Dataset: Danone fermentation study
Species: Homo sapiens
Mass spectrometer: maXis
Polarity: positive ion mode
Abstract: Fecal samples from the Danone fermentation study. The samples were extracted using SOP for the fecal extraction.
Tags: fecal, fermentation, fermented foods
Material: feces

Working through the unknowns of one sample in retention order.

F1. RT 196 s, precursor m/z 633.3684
• 89.0601 → 72 <C4H9O2+>
• 133.0857 → 100 <C6H13O3+>
• 177.1094 → 33
• 243.1213 → 15 <C12H19O5+>
• 371.2256 → 15 <C16H35O9+>
• 622.3521 → 21
• 622.8514 → 31
• 630.3396 → 28
• 630.8433 → 23
• 631.3409 → 13
Assignment: Tentatively COC(=O)CCOCCOCCOCCOCCOCCOCCOCCOCCOCCOCCOCCOCCO (C28H56O15, [M+H]+). A better scan would help confirm this. Estimated probability 0.62.
Chance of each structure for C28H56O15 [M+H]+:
- COC(=O)CCOCCOCCOCCOCCOCCOCCOCCOCCOCCOCCOCCOCCO 62%
- none of these 38%

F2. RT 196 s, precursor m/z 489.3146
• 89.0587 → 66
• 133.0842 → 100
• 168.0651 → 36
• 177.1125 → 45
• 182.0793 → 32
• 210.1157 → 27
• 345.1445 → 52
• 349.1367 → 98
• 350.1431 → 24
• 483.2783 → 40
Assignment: No confident match or formula.

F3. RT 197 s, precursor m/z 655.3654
• 89.0592 → 69 <C4H9O2+>
• 133.0861 → 100 <C6H13O3+>
• 177.1125 → 56 <C8H17O4+>
• 217.0732 → 26
• 337.1048 → 32
• 341.1453 → 61 <C13H25O10+>
• 644.3599 → 51
• 652.3469 → 53
• 652.4124 → 25
• 652.8413 → 39
Assignment: Ion formula probably C32H56NaO12+. Estimated probability 0.57.

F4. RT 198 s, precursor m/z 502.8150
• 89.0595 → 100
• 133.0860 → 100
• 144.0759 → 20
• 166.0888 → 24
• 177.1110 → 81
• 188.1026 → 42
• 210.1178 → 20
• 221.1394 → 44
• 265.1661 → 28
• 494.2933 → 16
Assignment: By mass alone: 144.0759 C5H10N3O2+, 133.0860 C6H13O3+, 89.0595 C4H9O2+.

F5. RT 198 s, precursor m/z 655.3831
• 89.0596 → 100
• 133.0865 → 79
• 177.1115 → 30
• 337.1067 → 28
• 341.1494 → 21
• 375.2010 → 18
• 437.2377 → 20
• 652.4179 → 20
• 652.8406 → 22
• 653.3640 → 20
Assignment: By mass alone: 89.0596 C4H9O2+.

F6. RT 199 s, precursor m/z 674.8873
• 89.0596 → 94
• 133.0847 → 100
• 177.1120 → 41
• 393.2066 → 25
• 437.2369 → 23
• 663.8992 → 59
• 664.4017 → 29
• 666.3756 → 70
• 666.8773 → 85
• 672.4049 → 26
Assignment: By mass alone: 89.0596 C4H9O2+.

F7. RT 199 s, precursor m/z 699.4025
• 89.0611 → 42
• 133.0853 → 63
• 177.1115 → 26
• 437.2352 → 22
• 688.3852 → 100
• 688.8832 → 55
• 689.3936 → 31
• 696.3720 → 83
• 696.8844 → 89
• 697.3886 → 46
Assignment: Unknown.

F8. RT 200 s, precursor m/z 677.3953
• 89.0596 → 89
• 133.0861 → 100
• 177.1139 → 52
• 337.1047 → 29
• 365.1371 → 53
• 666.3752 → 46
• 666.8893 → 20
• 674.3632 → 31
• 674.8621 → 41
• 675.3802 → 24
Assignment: By mass alone: 133.0861 C6H13O3+, 89.0596 C4H9O2+.

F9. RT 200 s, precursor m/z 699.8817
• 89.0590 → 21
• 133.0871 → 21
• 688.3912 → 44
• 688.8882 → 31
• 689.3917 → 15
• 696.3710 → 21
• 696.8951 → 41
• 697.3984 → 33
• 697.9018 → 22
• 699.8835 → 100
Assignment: By mass alone: 89.0590 C4H9O2+.

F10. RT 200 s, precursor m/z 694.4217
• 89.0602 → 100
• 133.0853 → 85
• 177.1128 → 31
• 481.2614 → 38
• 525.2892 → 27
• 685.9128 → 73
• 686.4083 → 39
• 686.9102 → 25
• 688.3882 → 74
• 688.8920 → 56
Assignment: By mass alone: 89.0602 C4H9O2+.

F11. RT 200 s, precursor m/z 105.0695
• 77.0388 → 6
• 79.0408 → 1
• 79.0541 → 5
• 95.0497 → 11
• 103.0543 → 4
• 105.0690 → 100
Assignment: Ion formula C8H9+; adduct and structure open.

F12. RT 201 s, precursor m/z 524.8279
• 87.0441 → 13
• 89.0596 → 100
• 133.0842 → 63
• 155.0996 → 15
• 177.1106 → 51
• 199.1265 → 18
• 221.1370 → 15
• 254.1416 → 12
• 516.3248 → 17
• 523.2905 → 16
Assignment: By mass alone: 89.0596 C4H9O2+, 87.0441 C4H7O2+.

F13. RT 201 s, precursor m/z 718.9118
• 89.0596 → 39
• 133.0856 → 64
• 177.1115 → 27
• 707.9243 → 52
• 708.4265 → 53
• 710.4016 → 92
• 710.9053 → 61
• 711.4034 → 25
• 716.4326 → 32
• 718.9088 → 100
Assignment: By mass alone: 133.0856 C6H13O3+, 89.0596 C4H9O2+.

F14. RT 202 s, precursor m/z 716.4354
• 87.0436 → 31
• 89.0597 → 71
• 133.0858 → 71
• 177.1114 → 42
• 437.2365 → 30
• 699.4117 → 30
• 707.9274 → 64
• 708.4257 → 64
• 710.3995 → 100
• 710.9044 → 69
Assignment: By mass alone: 133.0858 C6H13O3+, 89.0597 C4H9O2+, 87.0436 C4H7O2+.

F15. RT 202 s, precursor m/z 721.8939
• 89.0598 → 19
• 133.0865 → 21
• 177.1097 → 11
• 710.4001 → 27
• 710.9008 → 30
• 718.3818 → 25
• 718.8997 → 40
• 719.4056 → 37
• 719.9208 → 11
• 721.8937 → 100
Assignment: By mass alone: 89.0598 C4H9O2+.

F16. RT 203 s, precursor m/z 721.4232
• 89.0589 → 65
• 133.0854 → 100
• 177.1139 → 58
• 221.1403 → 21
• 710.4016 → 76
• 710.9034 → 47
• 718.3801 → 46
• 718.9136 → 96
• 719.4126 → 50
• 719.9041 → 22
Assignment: By mass alone: 89.0589 C4H9O2+.

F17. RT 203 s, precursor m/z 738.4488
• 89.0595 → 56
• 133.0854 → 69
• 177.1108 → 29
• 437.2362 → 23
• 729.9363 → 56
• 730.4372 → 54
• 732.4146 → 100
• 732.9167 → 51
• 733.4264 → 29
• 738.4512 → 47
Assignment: By mass alone: 89.0595 C4H9O2+.

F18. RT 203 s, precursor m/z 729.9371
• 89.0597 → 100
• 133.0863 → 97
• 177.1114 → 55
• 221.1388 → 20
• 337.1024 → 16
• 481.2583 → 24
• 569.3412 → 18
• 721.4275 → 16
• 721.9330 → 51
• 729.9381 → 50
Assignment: By mass alone: 133.0863 C6H13O3+, 89.0597 C4H9O2+.

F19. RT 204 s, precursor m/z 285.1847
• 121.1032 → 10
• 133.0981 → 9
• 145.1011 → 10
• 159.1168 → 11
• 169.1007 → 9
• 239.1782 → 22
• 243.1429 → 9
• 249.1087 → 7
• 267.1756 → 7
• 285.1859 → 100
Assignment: Ion formula C19H25O2+; adduct and structure open.

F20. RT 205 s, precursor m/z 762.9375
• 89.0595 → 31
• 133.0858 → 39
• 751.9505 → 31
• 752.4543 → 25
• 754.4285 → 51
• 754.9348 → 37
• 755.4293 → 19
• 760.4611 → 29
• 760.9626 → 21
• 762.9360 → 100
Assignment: By mass alone: 133.0858 C6H13O3+, 89.0595 C4H9O2+.

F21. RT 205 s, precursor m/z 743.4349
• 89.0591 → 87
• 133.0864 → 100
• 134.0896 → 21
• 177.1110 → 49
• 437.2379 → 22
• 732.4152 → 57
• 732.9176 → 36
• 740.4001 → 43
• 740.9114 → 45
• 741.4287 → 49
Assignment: By mass alone: 133.0864 C6H13O3+, 89.0591 C4H9O2+.

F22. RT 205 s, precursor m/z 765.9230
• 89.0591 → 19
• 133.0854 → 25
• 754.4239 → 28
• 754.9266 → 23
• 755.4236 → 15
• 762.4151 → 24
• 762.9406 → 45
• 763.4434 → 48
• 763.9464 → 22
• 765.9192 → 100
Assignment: By mass alone: 89.0591 C4H9O2+.

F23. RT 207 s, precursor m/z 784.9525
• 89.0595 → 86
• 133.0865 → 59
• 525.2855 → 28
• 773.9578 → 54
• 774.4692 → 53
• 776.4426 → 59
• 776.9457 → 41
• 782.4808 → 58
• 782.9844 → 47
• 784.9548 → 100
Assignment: By mass alone: 133.0865 C6H13O3+, 89.0595 C4H9O2+.

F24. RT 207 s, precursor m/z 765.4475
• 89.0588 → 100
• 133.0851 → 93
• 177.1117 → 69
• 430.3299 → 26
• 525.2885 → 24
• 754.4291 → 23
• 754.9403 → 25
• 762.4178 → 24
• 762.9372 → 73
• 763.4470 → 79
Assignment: No annotation.

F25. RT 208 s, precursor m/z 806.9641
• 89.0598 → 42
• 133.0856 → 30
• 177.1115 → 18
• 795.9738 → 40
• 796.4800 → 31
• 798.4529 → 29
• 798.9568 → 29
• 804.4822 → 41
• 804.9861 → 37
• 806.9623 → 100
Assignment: By mass alone: 133.0856 C6H13O3+, 89.0598 C4H9O2+.

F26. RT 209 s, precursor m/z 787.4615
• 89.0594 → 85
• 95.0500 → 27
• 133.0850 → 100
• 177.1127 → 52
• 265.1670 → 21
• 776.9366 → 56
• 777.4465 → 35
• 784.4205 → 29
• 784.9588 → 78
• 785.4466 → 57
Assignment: By mass alone: 89.0594 C4H9O2+.

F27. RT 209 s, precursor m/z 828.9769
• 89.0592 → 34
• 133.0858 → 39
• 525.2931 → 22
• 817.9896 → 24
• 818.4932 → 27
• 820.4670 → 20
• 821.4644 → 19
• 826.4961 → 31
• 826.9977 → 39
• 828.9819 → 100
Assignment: By mass alone: 133.0858 C6H13O3+, 89.0592 C4H9O2+.

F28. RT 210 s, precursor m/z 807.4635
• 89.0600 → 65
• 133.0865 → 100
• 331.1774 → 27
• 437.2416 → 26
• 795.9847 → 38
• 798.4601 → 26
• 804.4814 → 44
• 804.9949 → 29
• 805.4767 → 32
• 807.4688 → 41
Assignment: By mass alone: 133.0865 C6H13O3+, 89.0600 C4H9O2+.

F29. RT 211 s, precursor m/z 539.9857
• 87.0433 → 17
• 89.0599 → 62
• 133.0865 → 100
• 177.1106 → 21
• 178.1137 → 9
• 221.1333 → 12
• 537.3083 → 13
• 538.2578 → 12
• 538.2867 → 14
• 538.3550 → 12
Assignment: By mass alone: 133.0865 C6H13O3+, 89.0599 C4H9O2+, 87.0433 C4H7O2+.

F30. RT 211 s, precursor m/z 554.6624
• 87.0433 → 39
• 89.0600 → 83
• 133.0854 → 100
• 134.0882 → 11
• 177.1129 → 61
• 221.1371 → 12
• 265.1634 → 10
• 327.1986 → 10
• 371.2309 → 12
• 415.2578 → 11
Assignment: By mass alone: 89.0600 C4H9O2+, 87.0433 C4H7O2+.

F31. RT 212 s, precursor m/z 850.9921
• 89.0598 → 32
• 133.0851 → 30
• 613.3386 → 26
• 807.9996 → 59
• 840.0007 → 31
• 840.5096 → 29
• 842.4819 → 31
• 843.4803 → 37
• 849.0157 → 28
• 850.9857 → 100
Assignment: By mass alone: 89.0598 C4H9O2+.

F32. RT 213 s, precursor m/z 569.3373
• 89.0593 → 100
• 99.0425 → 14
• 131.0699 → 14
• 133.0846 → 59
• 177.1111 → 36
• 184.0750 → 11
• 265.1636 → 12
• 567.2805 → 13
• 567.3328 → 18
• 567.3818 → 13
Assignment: By mass alone: 89.0593 C4H9O2+.

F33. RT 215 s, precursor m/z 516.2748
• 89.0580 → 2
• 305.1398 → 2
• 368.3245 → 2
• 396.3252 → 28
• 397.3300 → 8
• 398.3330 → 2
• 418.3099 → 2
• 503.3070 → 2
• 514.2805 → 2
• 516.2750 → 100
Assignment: Ion formula probably C27H43NNaO5S+.

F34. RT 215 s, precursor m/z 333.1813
• 105.0327 → 8 <C7H5O+>
• 149.0592 → 100 <C9H9O2+>
• 150.0631 → 7
• 257.1634 → 17 <C16H21N2O+ (C2H4O3 lost)>
• 260.1534 → 5
• 279.1920 → 7
• 297.2002 → 5
• 301.1567 → 9
• 331.2015 → 5
• 333.1803 → 24 <C18H25N2O4+ (precursor)>
Assignment: C18H25N2O4+; most likely C18H24N2O4 as [M+H]+. No structure assigned. A better scan would help confirm this. Estimated probability 0.85.
